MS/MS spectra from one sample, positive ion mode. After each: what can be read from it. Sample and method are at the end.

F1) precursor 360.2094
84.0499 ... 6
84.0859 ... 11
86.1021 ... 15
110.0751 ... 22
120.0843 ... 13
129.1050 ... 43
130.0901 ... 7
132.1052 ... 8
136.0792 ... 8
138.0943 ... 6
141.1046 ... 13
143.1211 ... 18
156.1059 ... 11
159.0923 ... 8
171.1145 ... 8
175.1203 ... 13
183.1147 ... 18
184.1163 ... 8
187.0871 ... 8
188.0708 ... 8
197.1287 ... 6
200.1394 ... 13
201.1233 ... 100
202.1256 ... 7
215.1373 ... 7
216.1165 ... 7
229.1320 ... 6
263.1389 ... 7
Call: Best ion formula, uncertain: C16H30N3O6+. This scan alone may not settle the call. Much of the strong signal is not assigned to this ion. Elutes at 217 s.

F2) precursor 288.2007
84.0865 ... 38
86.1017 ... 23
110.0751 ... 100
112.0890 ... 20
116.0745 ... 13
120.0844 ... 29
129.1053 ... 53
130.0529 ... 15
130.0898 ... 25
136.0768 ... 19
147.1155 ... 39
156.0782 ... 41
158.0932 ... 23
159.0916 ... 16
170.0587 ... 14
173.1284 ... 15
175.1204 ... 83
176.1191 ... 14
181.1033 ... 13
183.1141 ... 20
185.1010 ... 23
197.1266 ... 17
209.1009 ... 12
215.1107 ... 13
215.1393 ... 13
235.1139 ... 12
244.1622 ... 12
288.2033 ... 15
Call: No confident formula. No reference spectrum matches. Elutes at 220 s.

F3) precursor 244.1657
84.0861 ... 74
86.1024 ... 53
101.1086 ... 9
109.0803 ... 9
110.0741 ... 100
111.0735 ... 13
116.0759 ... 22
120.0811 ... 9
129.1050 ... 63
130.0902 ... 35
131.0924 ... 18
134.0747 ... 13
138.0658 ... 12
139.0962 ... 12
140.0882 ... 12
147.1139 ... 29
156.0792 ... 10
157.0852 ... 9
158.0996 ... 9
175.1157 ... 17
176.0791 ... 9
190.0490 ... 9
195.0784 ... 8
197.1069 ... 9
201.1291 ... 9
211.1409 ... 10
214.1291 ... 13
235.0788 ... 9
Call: Small ions: 120.0811 C8H10N+. No confident formula. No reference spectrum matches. Elutes at 221 s.

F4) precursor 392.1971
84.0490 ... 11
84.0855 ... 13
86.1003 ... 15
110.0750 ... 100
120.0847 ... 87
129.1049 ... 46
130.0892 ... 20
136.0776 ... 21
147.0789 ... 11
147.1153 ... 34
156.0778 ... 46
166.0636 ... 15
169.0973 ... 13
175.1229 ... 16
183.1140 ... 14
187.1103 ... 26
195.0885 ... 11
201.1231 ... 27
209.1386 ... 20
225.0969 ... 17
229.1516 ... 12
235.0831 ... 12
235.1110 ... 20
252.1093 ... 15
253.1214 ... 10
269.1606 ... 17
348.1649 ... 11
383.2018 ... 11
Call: Small ions: 169.0973 C8H13N2O2+. No confident formula. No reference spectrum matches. Elutes at 223 s.

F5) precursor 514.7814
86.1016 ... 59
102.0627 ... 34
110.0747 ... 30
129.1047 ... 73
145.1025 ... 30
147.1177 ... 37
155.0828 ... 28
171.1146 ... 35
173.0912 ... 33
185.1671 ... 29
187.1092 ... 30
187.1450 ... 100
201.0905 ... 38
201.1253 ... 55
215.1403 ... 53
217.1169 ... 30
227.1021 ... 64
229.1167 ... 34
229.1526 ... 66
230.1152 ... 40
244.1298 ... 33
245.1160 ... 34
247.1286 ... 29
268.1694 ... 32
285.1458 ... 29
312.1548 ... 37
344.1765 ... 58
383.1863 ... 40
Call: Small ions: 147.1177 C11H15+. No confident formula. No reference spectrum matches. Elutes at 224 s.

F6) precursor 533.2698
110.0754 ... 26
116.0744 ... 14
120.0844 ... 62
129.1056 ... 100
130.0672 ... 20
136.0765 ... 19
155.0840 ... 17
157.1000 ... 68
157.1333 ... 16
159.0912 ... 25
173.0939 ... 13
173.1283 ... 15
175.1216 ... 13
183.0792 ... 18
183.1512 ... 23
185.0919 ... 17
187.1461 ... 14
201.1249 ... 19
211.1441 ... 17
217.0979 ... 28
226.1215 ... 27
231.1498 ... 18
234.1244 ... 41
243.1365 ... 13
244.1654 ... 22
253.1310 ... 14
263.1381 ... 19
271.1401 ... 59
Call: The ion is C25H37N6O7+. Elutes at 227 s.
Annotated peaks: 271.1401 = C11H19N4O4+ | 244.1654 = C11H22N3O3+ | 234.1244 = C12H16N3O2+ | 231.1498 = C14H19N2O+ | 226.1215 = C13H14N4+• | 217.0979 = C12H13N2O2+ | 211.1441 = C11H19N2O2+ | 185.0919 = C8H13N2O3+ | 183.0792 = C11H9N3+• | 173.1283 = C8H17N2O2+ | 173.0939 = C10H11N3+• | 159.0912 = C10H11N2+ | 157.1333 = C8H17N2O+ | 136.0765 = C8H10NO+

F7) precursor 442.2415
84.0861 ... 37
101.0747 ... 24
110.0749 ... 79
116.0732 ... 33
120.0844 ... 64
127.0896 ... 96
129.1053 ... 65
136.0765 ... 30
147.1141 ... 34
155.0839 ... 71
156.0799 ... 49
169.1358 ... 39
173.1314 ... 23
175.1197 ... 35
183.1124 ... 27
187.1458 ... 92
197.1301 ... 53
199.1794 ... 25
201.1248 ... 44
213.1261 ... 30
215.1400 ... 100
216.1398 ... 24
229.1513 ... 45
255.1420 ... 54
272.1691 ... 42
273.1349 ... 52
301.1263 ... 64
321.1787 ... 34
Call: Small ions: 136.0765 C8H10NO+. Possible markers: 136.0765 (tyrosine immonium). No confident formula. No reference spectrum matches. Elutes at 227 s.

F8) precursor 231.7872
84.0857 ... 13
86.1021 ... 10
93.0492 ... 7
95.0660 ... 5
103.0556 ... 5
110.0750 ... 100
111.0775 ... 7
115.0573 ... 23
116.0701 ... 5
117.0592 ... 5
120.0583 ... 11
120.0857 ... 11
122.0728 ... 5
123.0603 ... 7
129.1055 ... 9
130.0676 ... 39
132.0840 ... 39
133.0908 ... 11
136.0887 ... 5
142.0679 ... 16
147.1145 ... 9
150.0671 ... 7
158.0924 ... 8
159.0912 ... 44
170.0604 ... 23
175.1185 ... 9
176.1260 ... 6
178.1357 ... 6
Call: No confident formula. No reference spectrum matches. Elutes at 230 s.

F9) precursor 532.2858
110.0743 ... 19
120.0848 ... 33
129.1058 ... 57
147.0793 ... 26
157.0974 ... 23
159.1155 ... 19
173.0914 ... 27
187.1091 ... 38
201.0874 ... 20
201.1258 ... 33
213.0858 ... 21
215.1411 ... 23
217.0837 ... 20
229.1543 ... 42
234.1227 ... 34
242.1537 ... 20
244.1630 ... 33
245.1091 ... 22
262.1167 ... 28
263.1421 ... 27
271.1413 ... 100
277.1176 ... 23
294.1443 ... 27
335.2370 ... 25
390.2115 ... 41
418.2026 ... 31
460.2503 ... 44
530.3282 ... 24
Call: Small ions: 173.0914 C7H13N2O3+, 157.0974 C7H13N2O2+. No confident formula. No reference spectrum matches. Elutes at 231 s.

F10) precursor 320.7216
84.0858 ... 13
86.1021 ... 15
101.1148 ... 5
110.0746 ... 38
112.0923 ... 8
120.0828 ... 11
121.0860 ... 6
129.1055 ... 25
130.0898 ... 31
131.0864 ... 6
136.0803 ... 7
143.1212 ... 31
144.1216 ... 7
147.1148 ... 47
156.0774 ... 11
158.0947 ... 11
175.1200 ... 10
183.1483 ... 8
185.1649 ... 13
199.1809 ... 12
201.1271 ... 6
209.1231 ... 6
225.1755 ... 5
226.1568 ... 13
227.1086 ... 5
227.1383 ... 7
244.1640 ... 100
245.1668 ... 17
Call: No confident formula. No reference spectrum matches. Elutes at 234 s.

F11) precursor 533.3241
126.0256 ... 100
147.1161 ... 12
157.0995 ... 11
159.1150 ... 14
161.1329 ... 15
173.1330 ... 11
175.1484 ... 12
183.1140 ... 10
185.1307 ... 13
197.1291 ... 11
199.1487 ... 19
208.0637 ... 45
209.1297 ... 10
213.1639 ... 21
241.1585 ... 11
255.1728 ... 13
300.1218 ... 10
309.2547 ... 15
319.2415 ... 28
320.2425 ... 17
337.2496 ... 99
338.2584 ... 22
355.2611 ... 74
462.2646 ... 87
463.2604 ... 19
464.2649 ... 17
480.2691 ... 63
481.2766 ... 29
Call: Likely formula C26H45NO7S ([M+NH4]+, ion C26H49N2O7S+). Class: Steroids and steroid derivatives. Elutes at 239 s.
Annotated peaks: 355.2611 = C19H35N2O4+ | 337.2496 = C19H33N2O3+ | 320.2425 = C16H34NO5+ | 309.2547 = C18H33N2O2+ | 300.1218 = C14H20O7+• | 241.1585 = C17H21O+ | 213.1639 = C16H21+ | 208.0637 = C7H14NO4S+ | 199.1487 = C15H19+ | 197.1291 = C10H17N2O2+ | 183.1140 = C9H15N2O2+ | 175.1484 = C13H19+ | 173.1330 = C13H17+ | 161.1329 = C12H17+ | 147.1161 = C11H15+ | 126.0256 = C5H6N2S+•
Candidates for C26H45NO7S [M+NH4]+, with the chance of each: taurohyocholic acid, CC(CCC(=O)NCCS(=O)(=O)O)C1CCC2C3C(O)C(O)C4CC(O)CCC4(C)C3CCC12C, p=0.27 | CC(CCC(=O)NCCS(=O)(=O)O)C1CCC2C3(O)CCC4CC(O)CCC4(C)C3CC(O)C12C, p=0.05 | CC(CCC(=O)NCCS(=O)(=O)O)C1CCC2(O)C3C(O)CC4CC(O)CCC4(C)C3CCC12C, p=0.04 | something else, p=0.64

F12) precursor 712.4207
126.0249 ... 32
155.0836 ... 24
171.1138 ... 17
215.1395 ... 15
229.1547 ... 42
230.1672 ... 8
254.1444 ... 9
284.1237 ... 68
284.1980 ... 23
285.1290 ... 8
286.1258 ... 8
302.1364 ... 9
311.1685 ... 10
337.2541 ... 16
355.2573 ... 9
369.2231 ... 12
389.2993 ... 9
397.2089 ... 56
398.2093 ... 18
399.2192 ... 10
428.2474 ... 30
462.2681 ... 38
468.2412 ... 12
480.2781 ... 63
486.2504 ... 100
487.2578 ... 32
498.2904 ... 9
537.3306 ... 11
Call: Likely formula C33H57N7O10 ([M+H]+, ion C33H58N7O10+). This scan alone may not settle the call. Elutes at 243 s.
Annotated peaks: 486.2504 = C16H36N7O10+ | 480.2781 = C18H38N7O8+ | 468.2412 = C16H34N7O9+ | 399.2192 = C13H31N6O8+ | 337.2541 = C24H33O+ | 311.1685 = C9H23N6O6+ | 284.1980 = C14H26N3O3+ | 284.1237 = C12H18N3O5+ | 229.1547 = C11H21N2O3+ | 215.1395 = C10H19N2O3+ | 171.1138 = C8H15N2O2+

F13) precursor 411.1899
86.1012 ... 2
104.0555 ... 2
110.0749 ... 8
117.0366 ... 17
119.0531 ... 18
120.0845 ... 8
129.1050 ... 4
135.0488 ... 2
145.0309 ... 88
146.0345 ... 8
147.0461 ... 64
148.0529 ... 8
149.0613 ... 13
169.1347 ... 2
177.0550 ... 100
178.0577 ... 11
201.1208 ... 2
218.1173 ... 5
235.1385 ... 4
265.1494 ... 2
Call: The ion is C23H27N2O5+. This scan alone may not settle the call. Much of the strong signal is not assigned to this ion. Elutes at 250 s.

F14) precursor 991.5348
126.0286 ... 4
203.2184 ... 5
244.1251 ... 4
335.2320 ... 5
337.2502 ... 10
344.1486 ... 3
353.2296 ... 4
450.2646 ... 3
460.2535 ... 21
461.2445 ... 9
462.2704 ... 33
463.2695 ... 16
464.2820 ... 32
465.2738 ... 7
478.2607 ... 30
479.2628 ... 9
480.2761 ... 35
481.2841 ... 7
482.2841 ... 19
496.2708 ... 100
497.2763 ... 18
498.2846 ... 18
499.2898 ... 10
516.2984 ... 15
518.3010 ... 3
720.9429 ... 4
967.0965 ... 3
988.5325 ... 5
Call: Best ion formula, uncertain: C52H83N2O12S2+. This ion alone may not settle the call. Elutes at 257 s.
Annotated peaks: 482.2841 = C36H36N+ | 465.2738 = C28H37N2O4+ | 461.2445 = C28H33N2O4+ | 337.2502 = C19H33N2O3+ | 335.2320 = C19H31N2O3+

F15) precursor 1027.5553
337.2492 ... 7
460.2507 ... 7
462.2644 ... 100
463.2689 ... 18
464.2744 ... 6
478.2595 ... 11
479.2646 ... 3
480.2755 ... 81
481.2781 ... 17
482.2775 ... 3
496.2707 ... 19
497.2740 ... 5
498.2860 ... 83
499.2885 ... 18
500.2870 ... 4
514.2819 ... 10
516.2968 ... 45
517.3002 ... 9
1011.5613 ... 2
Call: Best ion formula, uncertain: C52H87N2O14S2+. Class: Steroids and steroid derivatives. Elutes at 257 s.
Annotated peaks: 462.2644 = C29H36NO4+ | 337.2492 = C19H33N2O3+

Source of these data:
Sample origin: Mus musculus
Instrument: maXis 4G
Study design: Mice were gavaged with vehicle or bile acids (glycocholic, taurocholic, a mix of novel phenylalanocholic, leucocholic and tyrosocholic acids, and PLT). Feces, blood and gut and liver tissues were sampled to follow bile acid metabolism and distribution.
Sample metadata: material: jejunum; treatment: taurocholic acid gavage; extract: methanol-water (7:3)
Dataset: Bile acids gavage experiment
Keywords: bile acids, mice
MassIVE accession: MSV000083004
